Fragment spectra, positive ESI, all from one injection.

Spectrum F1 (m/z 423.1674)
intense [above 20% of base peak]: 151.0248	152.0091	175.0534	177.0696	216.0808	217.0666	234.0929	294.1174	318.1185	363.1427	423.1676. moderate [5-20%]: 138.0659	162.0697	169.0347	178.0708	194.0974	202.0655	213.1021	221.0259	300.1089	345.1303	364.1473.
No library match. No formula scored well. Low-mass fragments fit 138.0659 C6H8N3O+. Eluted at 2.2 min.

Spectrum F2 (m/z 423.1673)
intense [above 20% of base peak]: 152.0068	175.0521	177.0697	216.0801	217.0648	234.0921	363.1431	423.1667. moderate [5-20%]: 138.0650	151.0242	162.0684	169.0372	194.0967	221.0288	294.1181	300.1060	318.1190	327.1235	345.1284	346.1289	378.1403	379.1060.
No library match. No formula scored well. Eluted at 2.2 min.

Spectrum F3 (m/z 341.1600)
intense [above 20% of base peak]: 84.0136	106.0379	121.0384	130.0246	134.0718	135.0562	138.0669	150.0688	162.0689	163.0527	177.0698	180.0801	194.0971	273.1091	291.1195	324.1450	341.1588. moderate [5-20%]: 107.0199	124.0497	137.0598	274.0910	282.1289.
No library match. No formula scored well. Low-mass fragments fit 124.0497 C5H6N3O+. Eluted at 2.3 min.

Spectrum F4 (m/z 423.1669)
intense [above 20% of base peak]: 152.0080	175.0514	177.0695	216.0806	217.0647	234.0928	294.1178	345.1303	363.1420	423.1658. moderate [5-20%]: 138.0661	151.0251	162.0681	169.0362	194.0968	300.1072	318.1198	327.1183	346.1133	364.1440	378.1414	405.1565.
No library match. No formula scored well. Neutral losses: H2O to 405.1565. Low-mass fragments fit 138.0661 C6H8N3O+. Eluted at 2.3 min.

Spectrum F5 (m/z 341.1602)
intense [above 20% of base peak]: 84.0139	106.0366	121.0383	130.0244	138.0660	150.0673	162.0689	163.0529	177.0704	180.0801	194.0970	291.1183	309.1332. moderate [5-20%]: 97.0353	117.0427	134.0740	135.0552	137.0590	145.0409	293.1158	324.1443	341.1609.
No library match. No formula scored well. Neutral losses: CH4O to 309.1332. Low-mass fragments fit 138.0660 C6H8N3O+. Eluted at 2.3 min.

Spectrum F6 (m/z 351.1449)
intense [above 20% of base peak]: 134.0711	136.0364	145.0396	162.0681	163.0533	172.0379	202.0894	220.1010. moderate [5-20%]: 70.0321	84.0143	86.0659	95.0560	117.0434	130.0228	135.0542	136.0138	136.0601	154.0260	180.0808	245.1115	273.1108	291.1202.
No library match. No formula scored well. Low-mass fragments fit 134.0711 C7H8N3+. Eluted at 2.3 min.

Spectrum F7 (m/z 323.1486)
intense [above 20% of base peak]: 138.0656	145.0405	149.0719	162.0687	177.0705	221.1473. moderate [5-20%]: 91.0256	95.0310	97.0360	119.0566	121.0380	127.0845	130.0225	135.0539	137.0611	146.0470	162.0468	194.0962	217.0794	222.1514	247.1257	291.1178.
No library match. No formula scored well. Low-mass fragments fit 138.0656 C6H8N3O+. Eluted at 2.4 min.

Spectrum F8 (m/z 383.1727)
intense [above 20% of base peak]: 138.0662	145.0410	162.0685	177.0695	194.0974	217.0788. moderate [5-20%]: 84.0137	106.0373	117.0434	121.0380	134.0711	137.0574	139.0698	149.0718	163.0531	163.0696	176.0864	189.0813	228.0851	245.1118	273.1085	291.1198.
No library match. No formula scored well. Low-mass fragments fit 134.0711 C7H8N3+. Eluted at 2.4 min.

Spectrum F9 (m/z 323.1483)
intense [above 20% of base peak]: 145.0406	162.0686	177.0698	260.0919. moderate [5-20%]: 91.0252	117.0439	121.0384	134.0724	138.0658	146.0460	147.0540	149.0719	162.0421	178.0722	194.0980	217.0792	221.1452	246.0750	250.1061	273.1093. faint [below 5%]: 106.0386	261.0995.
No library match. No formula scored well. Low-mass fragments fit 138.0658 C6H8N3O+, 117.0439 C7H5N2+. Eluted at 2.5 min.

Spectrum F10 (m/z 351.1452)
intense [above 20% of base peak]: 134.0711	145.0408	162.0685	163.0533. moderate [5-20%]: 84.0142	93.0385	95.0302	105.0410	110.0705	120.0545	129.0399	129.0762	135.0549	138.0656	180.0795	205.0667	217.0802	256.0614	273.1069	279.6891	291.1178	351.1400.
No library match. No formula scored well. Low-mass fragments fit 138.0656 C6H8N3O+, 134.0711 C7H8N3+, 110.0705 C5H8N3+. Eluted at 2.5 min.

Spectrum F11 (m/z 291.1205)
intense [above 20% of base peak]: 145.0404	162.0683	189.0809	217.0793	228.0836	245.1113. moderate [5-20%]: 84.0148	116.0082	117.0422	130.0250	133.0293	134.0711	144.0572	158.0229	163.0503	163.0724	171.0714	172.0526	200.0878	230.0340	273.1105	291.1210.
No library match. No formula scored well. Low-mass fragments fit 134.0711 C7H8N3+. Eluted at 2.5 min.

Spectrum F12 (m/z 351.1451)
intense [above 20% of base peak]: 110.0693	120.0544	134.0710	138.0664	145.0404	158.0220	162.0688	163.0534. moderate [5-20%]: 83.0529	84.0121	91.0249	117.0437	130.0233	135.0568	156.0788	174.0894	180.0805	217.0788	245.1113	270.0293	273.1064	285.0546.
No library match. No formula scored well. Low-mass fragments fit 134.0710 C7H8N3+. Eluted at 2.5 min.

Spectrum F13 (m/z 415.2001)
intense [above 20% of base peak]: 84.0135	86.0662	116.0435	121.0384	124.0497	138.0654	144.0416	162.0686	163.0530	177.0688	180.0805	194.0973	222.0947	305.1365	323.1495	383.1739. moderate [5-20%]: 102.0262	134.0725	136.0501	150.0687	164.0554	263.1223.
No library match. No formula scored well. Neutral losses: CH4O to 383.1739. Low-mass fragments fit 138.0654 C6H8N3O+, 124.0497 C5H6N3O+. Eluted at 2.6 min.

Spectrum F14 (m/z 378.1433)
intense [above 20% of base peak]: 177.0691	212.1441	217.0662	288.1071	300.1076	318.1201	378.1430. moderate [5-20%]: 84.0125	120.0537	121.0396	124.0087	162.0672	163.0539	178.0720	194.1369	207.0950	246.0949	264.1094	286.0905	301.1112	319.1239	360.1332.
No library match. Ranked ion formulas (unconfirmed): C19H19F3N3O2+ (89% of fragment height). If right, neutral C19H18F3N3O2, [M+H]+. Under C19H19F3N3O2+: main product ions: 360.1332 C19H17F3N3O+, 318.1201 C17H15F3N3+, 217.0662 C13H10FO2+, 207.0950 C8H13F2N2O2+, 177.0691 C14H9+, 163.0539 C13H7+, 121.0396 C6H5N2O+. Neutral losses: C2H4O2 to 318.1201. Eluted at 2.7 min.

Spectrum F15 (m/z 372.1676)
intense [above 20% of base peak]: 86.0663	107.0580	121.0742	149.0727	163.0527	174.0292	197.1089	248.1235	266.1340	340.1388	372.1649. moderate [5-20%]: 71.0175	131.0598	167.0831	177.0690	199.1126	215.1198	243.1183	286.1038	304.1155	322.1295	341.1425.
Best ion formula, uncertain: C18H22N5O4+. A better scan would help confirm this. Eluted at 2.8 min.

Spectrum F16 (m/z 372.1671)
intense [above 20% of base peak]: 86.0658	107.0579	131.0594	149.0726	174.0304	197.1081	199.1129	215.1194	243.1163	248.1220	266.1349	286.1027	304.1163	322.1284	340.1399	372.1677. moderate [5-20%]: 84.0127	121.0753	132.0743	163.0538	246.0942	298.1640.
Best ion formula, uncertain: C18H22N5O4+. A better scan would help confirm this. Eluted at 2.8 min.

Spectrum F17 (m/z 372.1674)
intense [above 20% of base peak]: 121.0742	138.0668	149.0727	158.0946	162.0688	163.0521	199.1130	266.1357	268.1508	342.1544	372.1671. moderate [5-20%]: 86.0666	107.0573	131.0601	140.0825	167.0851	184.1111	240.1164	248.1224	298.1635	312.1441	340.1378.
C18H22N5O4+; most likely C18H21N5O4 as [M+H]+. No structure assigned. Eluted at 2.8 min.

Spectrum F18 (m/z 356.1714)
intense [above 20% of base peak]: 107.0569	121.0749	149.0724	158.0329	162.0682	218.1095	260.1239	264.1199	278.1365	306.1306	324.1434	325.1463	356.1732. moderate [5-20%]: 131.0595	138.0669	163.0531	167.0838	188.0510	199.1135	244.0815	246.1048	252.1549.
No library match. No formula scored well. Neutral losses: CH4O to 324.1434. Low-mass fragments fit 131.0595 C8H7N2+. Eluted at 2.9 min.

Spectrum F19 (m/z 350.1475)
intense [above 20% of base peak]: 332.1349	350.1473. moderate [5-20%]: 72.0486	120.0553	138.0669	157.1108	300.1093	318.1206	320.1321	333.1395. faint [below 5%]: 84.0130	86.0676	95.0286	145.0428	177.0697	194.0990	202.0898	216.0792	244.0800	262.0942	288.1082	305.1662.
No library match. Ranked ion formulas (unconfirmed): C15H20N5O5+ (57% of fragment height). Neutral losses: H2O to 332.1349, CH4O to 318.1206. Low-mass fragments fit 120.0553 C6H6N3+. Eluted at 2.9 min.

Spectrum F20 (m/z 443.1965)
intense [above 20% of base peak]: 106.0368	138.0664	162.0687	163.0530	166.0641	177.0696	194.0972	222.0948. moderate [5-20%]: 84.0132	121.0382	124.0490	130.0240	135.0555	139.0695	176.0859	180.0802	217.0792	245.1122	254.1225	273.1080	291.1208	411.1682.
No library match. Ranked ion formulas (unconfirmed): C19H31N4O6S+ (89% of fragment height). Eluted at 3.0 min.

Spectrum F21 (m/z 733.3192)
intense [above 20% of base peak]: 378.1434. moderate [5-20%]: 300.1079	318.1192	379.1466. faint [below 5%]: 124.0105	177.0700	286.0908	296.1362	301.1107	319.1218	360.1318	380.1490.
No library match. Ranked ion formulas (unconfirmed): C36H49N2O14+ (97% of fragment height). Eluted at 3.0 min.

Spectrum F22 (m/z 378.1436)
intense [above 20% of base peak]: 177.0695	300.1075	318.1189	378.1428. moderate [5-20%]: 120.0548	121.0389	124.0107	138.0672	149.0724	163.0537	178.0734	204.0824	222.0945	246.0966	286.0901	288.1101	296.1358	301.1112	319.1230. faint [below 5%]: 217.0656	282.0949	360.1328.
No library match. Ranked ion formulas (unconfirmed): C19H19F3N3O2+ (80% of fragment height). If right, neutral C19H18F3N3O2, [M+H]+. Under C19H19F3N3O2+: peaks explained: 360.1328 C19H17F3N3O+, 296.1358 C15H17F3N3+, 177.0695 C14H9+, 163.0537 C13H7+, 149.0724 C5H10FN2O2+, 121.0389 C6H5N2O+, 120.0548 C6H6N3+. Eluted at 3.0 min.

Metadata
Source: Tricholoma inamoenum
Mass spectrometer: impact HD
Sample: setting: wild collected, mushroom festival, rural; material: mushroom fruiting body tissue; extract: methanol
Study: Mount Pisgah Mushrooms 2019 Samples
